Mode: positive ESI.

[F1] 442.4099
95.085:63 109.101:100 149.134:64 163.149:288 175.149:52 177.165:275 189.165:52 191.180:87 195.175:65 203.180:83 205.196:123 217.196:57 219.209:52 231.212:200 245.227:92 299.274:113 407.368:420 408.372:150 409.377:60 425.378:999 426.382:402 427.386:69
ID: By mass alone: 163.149 C12H19+, 149.134 C11H17+. Formula: undetermined. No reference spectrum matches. RT = 18.2 min

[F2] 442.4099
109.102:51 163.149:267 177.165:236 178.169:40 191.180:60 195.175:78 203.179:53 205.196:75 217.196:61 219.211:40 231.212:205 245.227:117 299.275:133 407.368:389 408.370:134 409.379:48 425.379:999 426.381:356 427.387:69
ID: By mass alone: 163.149 C12H19+, 109.102 C8H13+. Formula: undetermined. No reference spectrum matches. RT = 18.2 min

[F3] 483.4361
109.101:64[C8H13+] 123.118:52[C9H15+] 163.150:198[C12H19+] 175.148:43[C13H19+] 177.164:209[C13H21+] 195.174:41[C13H23O+] 231.211:99[C17H27+] 245.229:41[C18H29+] 299.277:68 407.367:256[C30H47+] 408.367:61 425.377:999[C30H49O+] 426.380:229
ID: Ion C32H55N2O+, likely [M+H]+ of C32H54N2O; structure open. Class: Prenol lipids. RT = 18.2 min

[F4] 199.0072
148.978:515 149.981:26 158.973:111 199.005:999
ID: Likely inorganic or metal-containing ion. RT = 18.2 min

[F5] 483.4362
83.086:44[C6H11+] 95.086:84[C7H11+] 163.148:209[C12H19+] 177.166:111 195.181:51 205.194:52[C15H25+] 231.213:103 245.228:109[C18H29+] 299.274:67[C22H35+] 407.369:237[C30H47+] 408.362:41[C29H46N+] 425.377:999[C30H49O+] 426.379:118 442.396:48
ID: Best ion formula, uncertain: C32H55N2O+. RT = 18.2 min

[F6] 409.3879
95.085:124[C7H11+] 109.101:157[C8H13+] 123.117:86[C9H15+] 135.116:63[C10H15+] 137.134:213[C10H17+] 149.133:146[C11H17+] 163.149:88[C12H19+] 175.148:61[C13H19+] 177.165:86[C13H21+] 189.164:94[C14H21+] 191.180:212[C14H23+] 203.179:158[C15H23+] 205.196:225[C15H25+] 217.196:112[C16H25+] 219.213:164 229.196:62[C17H25+] 231.211:74[C17H27+] 257.227:91[C19H29+] 259.241:66[C19H31+] 271.242:174[C20H31+] 313.289:57[C23H37+] 409.383:999[C30H49+ (precursor)]
ID: Best ion formula, uncertain: C30H49+. A better scan would help confirm this. RT = 18.3 min

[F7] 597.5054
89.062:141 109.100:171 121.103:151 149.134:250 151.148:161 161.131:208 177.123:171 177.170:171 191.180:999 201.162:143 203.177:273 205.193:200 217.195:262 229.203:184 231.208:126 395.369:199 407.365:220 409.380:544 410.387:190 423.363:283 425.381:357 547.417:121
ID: By mass alone: 121.103 C9H13+. Formula: undetermined. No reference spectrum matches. RT = 18.3 min

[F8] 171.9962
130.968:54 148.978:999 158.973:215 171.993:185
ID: Likely inorganic or metal-containing ion. RT = 18.3 min

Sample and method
MS platform: Maxis II q-TOF
Preparation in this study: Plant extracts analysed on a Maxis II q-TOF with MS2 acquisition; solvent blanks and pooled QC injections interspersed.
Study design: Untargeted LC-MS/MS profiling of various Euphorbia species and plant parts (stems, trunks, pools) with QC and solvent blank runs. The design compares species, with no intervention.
Run type: pooled QC
Study: Various plant parts
Repository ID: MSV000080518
